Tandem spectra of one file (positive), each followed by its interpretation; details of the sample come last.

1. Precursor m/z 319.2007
strong (>30%): 174.1268 [C12H16N+] 220.1322 [C13H18NO2+]
medium (5-30%): 91.0540 [C7H7+] 118.0646 [C8H8N+] 145.1003 [C11H13+] 221.1360 319.2017 [C18H27N2O3+ (precursor)]
weak (<5%): 160.1115 [C11H14N+]
-> Ion formula probably C18H27N2O3+. Confidence 0.54. Elutes at 447 s.

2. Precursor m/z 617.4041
strong (>30%): 137.0955 [C9H13O+] 179.1059 [C11H15O2+] 189.1632 [C14H21+] 229.1943 [C17H25+] 437.3405 [C30H45O2+] 438.3439
medium (5-30%): 95.0852 [C7H11+] 107.0851 [C8H11+] 109.1008 [C8H13+] 119.0852 [C9H11+] 121.1007 [C9H13+] 123.1162 [C9H15+] 133.1005 [C10H13+] 135.1162 [C10H15+] 147.1161 [C11H15+] 151.1112 [C10H15O+] 159.1161 [C12H15+] 173.1320 [C13H17+] 190.1686 230.1975 419.3302 [C30H43O+] 455.3514 [C30H47O3+]
-> Ion formula probably C36H57O8+. Confidence 0.81. Elutes at 436 s.

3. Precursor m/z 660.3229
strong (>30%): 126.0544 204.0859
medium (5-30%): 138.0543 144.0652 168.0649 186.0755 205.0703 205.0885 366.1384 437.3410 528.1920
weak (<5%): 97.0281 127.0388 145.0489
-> Small ions: 144.0652 C6H10NO3+. Candidate ion formulas, none certain: C31H50NO14+ (96% of fragment height). Elutes at 443 s.

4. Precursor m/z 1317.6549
strong (>30%): 204.0857 [C8H14NO5+]
medium (5-30%): 126.0543 [C6H8NO2+] 138.0544 [C7H8NO2+] 168.0648 [C8H10NO3+] 186.0754 [C8H12NO4+] 205.0892 366.1389 [C14H24NO10+] 528.1918 529.1948 624.2133 660.2344
weak (<5%): 437.3410 [C30H45O2+]
-> [M+H-H2O]+ of C63H102N2O28; probably Sarasinoside H2/I2, COC1CC(C(C)CC(=O)C=C(C)C)C2(C)CCC3(O)C(=C12)CCC1C(C)(C)C(OC2OCC(OC4OC(CO)C(O)C(O)C4NC(C)=O)C(O)C2OC2OC(COC4OC(CO)C(O)C(O)C4OC4OC(CO)C(O)C(O)C4O)C(O)C(O)C2NC(C)=O)CCC13C or a near isomer. Class: Steroids and steroid derivatives. Confidence 0.78. Elutes at 451 s.
Possible structures for C63H102N2O28 [M+H-H2O]+ (probability): 0.11 Sarasinoside H2/I2, COC1CC(C(C)CC(=O)C=C(C)C)C2(C)CCC3(O)C(=C12)CCC1C(C)(C)C(OC2OCC(OC4OC(CO)C(O)C(O)C4NC(C)=O)C(O)C2OC2OC(COC4OC(CO)C(O)C(O)C4OC4OC(CO)C(O)C(O)C4O)C(O)C(O)C2NC(C)=O)CCC13C | 0.89 not listed

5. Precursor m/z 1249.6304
strong (>30%): 204.0858 [C8H14NO5+]
medium (5-30%): 126.0541 [C6H8NO2+] 138.0539 [C7H8NO2+] 168.0649 [C8H10NO3+] 186.0753 [C8H12NO4+] 205.0892 366.1393 [C14H24NO10+] 528.1915 529.1954 624.2135 660.2340
-> Tentatively CC(=O)CC(C)C1CCC2C3=C(CCC21C)C1(C)CCC(OC2OCC(OC4OC(CO)C(O)C(O)C4NC(C)=O)C(O)C2OC2OC(COC4OC(CO)C(O)C(O)C4OC4OC(CO)C(O)C(O)C4O)C(O)C(O)C2NC(C)=O)C(C)(C)C1CC3 or a related isomer (C59H96N2O26, [M+H]+). Class: Organooxygen compounds. Confidence 0.51. Elutes at 435 s.
Possible structures for C59H96N2O26 [M+H]+ (probability): 0.29 CC(=O)CC(C)C1CCC2C3=C(CCC21C)C1(C)CCC(OC2OCC(OC4OC(CO)C(O)C(O)C4NC(C)=O)C(O)C2OC2OC(COC4OC(CO)C(O)C(O)C4OC4OC(CO)C(O)C(O)C4O)C(O)C(O)C2NC(C)=O)C(C)(C)C1CC3 | 0.71 not listed

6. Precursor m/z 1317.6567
strong (>30%): 204.0860 [C8H14NO5+]
medium (5-30%): 126.0544 [C6H8NO2+] 138.0545 [C7H8NO2+] 168.0649 [C8H10NO3+] 186.0757 [C8H12NO4+] 205.0893 366.1388 [C14H24NO10+] 528.1921 529.1959 624.2139 660.2352
weak (<5%): 336.1285 [C13H22NO9+]
-> [M+H-H2O]+ of C63H102N2O28; probably Sarasinoside H2/I2, COC1CC(C(C)CC(=O)C=C(C)C)C2(C)CCC3(O)C(=C12)CCC1C(C)(C)C(OC2OCC(OC4OC(CO)C(O)C(O)C4NC(C)=O)C(O)C2OC2OC(COC4OC(CO)C(O)C(O)C4OC4OC(CO)C(O)C(O)C4O)C(O)C(O)C2NC(C)=O)CCC13C or a near isomer. Class: Steroids and steroid derivatives. Confidence 0.78. Elutes at 453 s.
Possible structures for C63H102N2O28 [M+H-H2O]+ (probability): 0.11 Sarasinoside H2/I2, COC1CC(C(C)CC(=O)C=C(C)C)C2(C)CCC3(O)C(=C12)CCC1C(C)(C)C(OC2OCC(OC4OC(CO)C(O)C(O)C4NC(C)=O)C(O)C2OC2OC(COC4OC(CO)C(O)C(O)C4OC4OC(CO)C(O)C(O)C4O)C(O)C(O)C2NC(C)=O)CCC13C | 0.89 not listed

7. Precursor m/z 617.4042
strong (>30%): 137.0955 [C9H13O+] 179.1060 [C11H15O2+] 229.1944 [C17H25+] 437.3407 [C30H45O2+] 438.3443
medium (5-30%): 95.0853 [C7H11+] 107.0852 [C8H11+] 109.0644 [C7H9O+] 109.1008 [C8H13+] 119.0851 [C9H11+] 121.1006 [C9H13+] 123.1164 [C9H15+] 133.1006 [C10H13+] 135.1163 [C10H15+] 147.1161 [C11H15+] 151.1111 [C10H15O+] 159.1159 [C12H15+] 189.1630 [C14H21+] 190.1690 230.1981 419.3307 [C30H43O+] 455.3513 [C30H47O3+]
-> Ion formula probably C36H57O8+. Confidence 0.81. Elutes at 453 s.

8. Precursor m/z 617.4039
strong (>30%): 137.0955 [C9H13O+] 179.1059 [C11H15O2+] 229.1943 [C17H25+] 437.3407 [C30H45O2+] 438.3442
medium (5-30%): 95.0853 [C7H11+] 107.0852 [C8H11+] 109.1009 [C8H13+] 119.0851 [C9H11+] 121.1008 [C9H13+] 123.1163 [C9H15+] 133.1005 [C10H13+] 135.1163 [C10H15+] 151.1111 [C10H15O+] 159.1161 [C12H15+] 161.0954 [C11H13O+] 173.1316 [C13H17+] 189.1630 [C14H21+] 190.1693 230.1977 419.3307 [C30H43O+] 455.3519 [C30H47O3+]
-> Ion formula probably C36H57O8+. Confidence 0.81. Elutes at 452 s.

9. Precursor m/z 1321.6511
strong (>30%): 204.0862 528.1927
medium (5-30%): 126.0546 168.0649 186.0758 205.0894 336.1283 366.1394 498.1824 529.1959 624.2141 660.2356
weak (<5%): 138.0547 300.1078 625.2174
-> Composition C62H99N2O28+; not identified further. Class: Steroids and steroid derivatives. The selected precursor is its M+2 isotope peak. Confidence 0.93. Elutes at 431 s.

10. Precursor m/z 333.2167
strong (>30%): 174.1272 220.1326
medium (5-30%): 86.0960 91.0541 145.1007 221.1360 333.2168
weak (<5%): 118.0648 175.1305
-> Candidate ion formulas, none certain: C19H29N2O3+ (84% of fragment height). The first would be C19H28N2O3 as [M+H]+. If C19H29N2O3+: fragments: 220.1326 C13H18NO2+, 174.1272 C12H16N+, 145.1007 C11H13+, 118.0648 C8H8N+, 91.0541 C7H7+, 86.0960 C5H12N+. Elutes at 437 s.

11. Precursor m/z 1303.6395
strong (>30%): 204.0857 [C8H14NO5+]
medium (5-30%): 126.0543 [C6H8NO2+] 138.0542 [C7H8NO2+] 168.0648 [C8H10NO3+] 186.0752 [C8H12NO4+] 205.0892 366.1388 [C14H24NO10+] 528.1917 529.1953 624.2133 660.2341
-> Tentatively Sarasinoside M, CC(=O)NC1C(OC2COC(OC3CCC4(C)C5=CCC6(C)C(=C(CCC4C3(C)C)O5)CCC6C(C)CC(=O)C=C(C)C)C(OC3OC(COC4OC(CO)C(O)C(O)C4OC4OC(CO)C(O)C(O)C4O)C(O)C(O)C3NC(C)=O)C2O)OC(CO)C(O)C1O or a related isomer (C62H98N2O27, [M+H]+). Confidence 0.52. Elutes at 450 s.
Possible structures (probability): 0.07 Sarasinoside M, CC(=O)NC1C(OC2COC(OC3CCC4(C)C5=CCC6(C)C(=C(CCC4C3(C)C)O5)CCC6C(C)CC(=O)C=C(C)C)C(OC3OC(COC4OC(CO)C(O)C(O)C4OC4OC(CO)C(O)C(O)C4O)C(O)C(O)C3NC(C)=O)C2O)OC(CO)C(O)C1O as [M+H]+ | 0.05 Sarasinoside H1/I1/O/P/Q/R, CC(=O)NC1C(OC2COC(OC3CCC4(C)C(CCC5=C6C(O)CC(C(C)CC(=O)C=C(C)C)C6(C)CCC54O)C3(C)C)C(OC3OC(COC4OC(CO)C(O)C(O)C4OC4OC(CO)C(O)C(O)C4O)C(O)C(O)C3NC(C)=O)C2O)OC(CO)C(O)C1O as [M+H-H2O]+ | 0.88 not listed

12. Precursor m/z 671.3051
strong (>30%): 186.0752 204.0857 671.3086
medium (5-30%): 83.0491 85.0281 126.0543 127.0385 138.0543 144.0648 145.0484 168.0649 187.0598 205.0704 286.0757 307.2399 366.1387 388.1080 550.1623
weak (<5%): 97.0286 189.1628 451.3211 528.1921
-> Small ions: 144.0648 C6H10NO3+, 85.0281 C4H5O2+. Elutes at 442 s.

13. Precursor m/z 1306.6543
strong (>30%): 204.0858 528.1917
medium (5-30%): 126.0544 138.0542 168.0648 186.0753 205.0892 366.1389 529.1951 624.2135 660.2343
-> Composition C62H101N2O27+; not identified further. The selected precursor is its M+1 isotope peak. Confidence 0.96. Elutes at 445 s.

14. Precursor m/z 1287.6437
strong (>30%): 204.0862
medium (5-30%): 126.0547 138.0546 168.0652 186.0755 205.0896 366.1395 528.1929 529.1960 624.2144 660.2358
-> Tentatively Sarasinoside M, CC(=O)NC1C(OC2COC(OC3CCC4(C)C5=CCC6(C)C(=C(CCC4C3(C)C)O5)CCC6C(C)CC(=O)C=C(C)C)C(OC3OC(COC4OC(CO)C(O)C(O)C4OC4OC(CO)C(O)C(O)C4O)C(O)C(O)C3NC(C)=O)C2O)OC(CO)C(O)C1O or a related isomer (C62H98N2O27, [M+H-H2O]+). The selected precursor is its M+2 isotope peak. Confidence 0.52. Elutes at 431 s.

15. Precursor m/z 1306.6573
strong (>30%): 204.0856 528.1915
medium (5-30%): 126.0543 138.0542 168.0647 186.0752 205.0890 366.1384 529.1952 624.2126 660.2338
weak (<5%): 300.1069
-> Composition C62H101N2O27+; not identified further. The selected precursor is its M+1 isotope peak. Confidence 0.96. Elutes at 443 s.

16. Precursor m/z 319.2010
strong (>30%): 174.1269 [C12H16N+] 220.1325 [C13H18NO2+]
medium (5-30%): 91.0540 [C7H7+] 145.1006 [C11H13+] 221.1357 319.2010 [C18H27N2O3+ (precursor)]
weak (<5%): 118.0645 [C8H8N+]
-> Ion formula probably C18H27N2O3+. Confidence 0.54. Elutes at 449 s.

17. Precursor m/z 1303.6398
strong (>30%): 204.0857 [C8H14NO5+]
medium (5-30%): 126.0543 [C6H8NO2+] 138.0543 [C7H8NO2+] 168.0647 [C8H10NO3+] 186.0753 [C8H12NO4+] 205.0892 366.1388 [C14H24NO10+] 528.1917 529.1950 624.2132 660.2341
-> Tentatively Sarasinoside M, CC(=O)NC1C(OC2COC(OC3CCC4(C)C5=CCC6(C)C(=C(CCC4C3(C)C)O5)CCC6C(C)CC(=O)C=C(C)C)C(OC3OC(COC4OC(CO)C(O)C(O)C4OC4OC(CO)C(O)C(O)C4O)C(O)C(O)C3NC(C)=O)C2O)OC(CO)C(O)C1O or a related isomer (C62H98N2O27, [M+H]+). Confidence 0.52. Elutes at 448 s.
Possible structures (probability): 0.07 Sarasinoside M, CC(=O)NC1C(OC2COC(OC3CCC4(C)C5=CCC6(C)C(=C(CCC4C3(C)C)O5)CCC6C(C)CC(=O)C=C(C)C)C(OC3OC(COC4OC(CO)C(O)C(O)C4OC4OC(CO)C(O)C(O)C4O)C(O)C(O)C3NC(C)=O)C2O)OC(CO)C(O)C1O as [M+H]+ | 0.05 Sarasinoside H1/I1/O/P/Q/R, CC(=O)NC1C(OC2COC(OC3CCC4(C)C(CCC5=C6C(O)CC(C(C)CC(=O)C=C(C)C)C6(C)CCC54O)C3(C)C)C(OC3OC(COC4OC(CO)C(O)C(O)C4OC4OC(CO)C(O)C(O)C4O)C(O)C(O)C3NC(C)=O)C2O)OC(CO)C(O)C1O as [M+H-H2O]+ | 0.88 not listed

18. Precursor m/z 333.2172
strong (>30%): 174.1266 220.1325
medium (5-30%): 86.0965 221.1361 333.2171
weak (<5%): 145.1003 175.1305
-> Candidate ion formulas, none certain: C19H29N2O3+ (82% of fragment height). The first would be C19H28N2O3 as [M+H]+. If C19H29N2O3+: fragment formulas: 220.1325 C13H18NO2+, 174.1266 C12H16N+, 145.1003 C11H13+, 86.0965 C5H12N+. Elutes at 441 s.

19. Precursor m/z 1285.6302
strong (>30%): 204.0862 [C8H14NO5+]
medium (5-30%): 126.0545 [C6H8NO2+] 138.0544 [C7H8NO2+] 168.0650 [C8H10NO3+] 186.0759 [C8H12NO4+] 205.0897 366.1398 [C14H24NO10+] 528.1927 529.1963 624.2143 660.2353
-> Tentatively Sarasinoside M, CC(=O)NC1C(OC2COC(OC3CCC4(C)C5=CCC6(C)C(=C(CCC4C3(C)C)O5)CCC6C(C)CC(=O)C=C(C)C)C(OC3OC(COC4OC(CO)C(O)C(O)C4OC4OC(CO)C(O)C(O)C4O)C(O)C(O)C3NC(C)=O)C2O)OC(CO)C(O)C1O or a related isomer (C62H98N2O27, [M+H-H2O]+). Confidence 0.52. Elutes at 428 s.

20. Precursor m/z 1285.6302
strong (>30%): 204.0862 [C8H14NO5+]
medium (5-30%): 126.0548 [C6H8NO2+] 138.0546 [C7H8NO2+] 168.0650 [C8H10NO3+] 186.0757 [C8H12NO4+] 205.0897 366.1394 [C14H24NO10+] 528.1927 529.1962 624.2141 660.2354
weak (<5%): 300.1080 [C13H18NO7+]
-> Tentatively Sarasinoside M, CC(=O)NC1C(OC2COC(OC3CCC4(C)C5=CCC6(C)C(=C(CCC4C3(C)C)O5)CCC6C(C)CC(=O)C=C(C)C)C(OC3OC(COC4OC(CO)C(O)C(O)C4OC4OC(CO)C(O)C(O)C4O)C(O)C(O)C3NC(C)=O)C2O)OC(CO)C(O)C1O or a related isomer (C62H98N2O27, [M+H-H2O]+). Confidence 0.52. Elutes at 430 s.

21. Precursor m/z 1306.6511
strong (>30%): 204.0857 [C8H14NO5+] 528.1913
medium (5-30%): 126.0543 [C6H8NO2+] 138.0542 [C7H8NO2+] 168.0646 [C8H10NO3+] 186.0751 [C8H12NO4+] 205.0890 366.1386 [C14H24NO10+] 529.1947 624.2121 660.2335
weak (<5%): 300.1069 [C13H18NO7+] 336.1281 [C13H22NO9+] 625.2158 1303.6418
-> Likely formula C61H96N2O27 ([M+NH4]+, ion C61H100N3O27+). Confidence 0.74. Elutes at 457 s.

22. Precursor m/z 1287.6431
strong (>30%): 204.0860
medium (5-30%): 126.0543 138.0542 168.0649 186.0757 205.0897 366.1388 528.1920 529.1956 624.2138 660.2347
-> Tentatively Sarasinoside M, CC(=O)NC1C(OC2COC(OC3CCC4(C)C5=CCC6(C)C(=C(CCC4C3(C)C)O5)CCC6C(C)CC(=O)C=C(C)C)C(OC3OC(COC4OC(CO)C(O)C(O)C4OC4OC(CO)C(O)C(O)C4O)C(O)C(O)C3NC(C)=O)C2O)OC(CO)C(O)C1O or a related isomer (C62H98N2O27, [M+H-H2O]+). The selected precursor is its M+2 isotope peak. Confidence 0.52. Elutes at 433 s.

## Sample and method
Organism: Melophlus (sponge)
Preparation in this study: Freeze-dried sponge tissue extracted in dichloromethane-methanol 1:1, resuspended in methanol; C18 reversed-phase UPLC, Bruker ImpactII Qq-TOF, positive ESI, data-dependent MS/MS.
Sample metadata: extract: dichloromethane-methanol (1:1); method: C18 reversed phase, positive ESI, Bruker ImpactII Qq-TOF; material: frozen sponge tissue; setting: Guam
Study: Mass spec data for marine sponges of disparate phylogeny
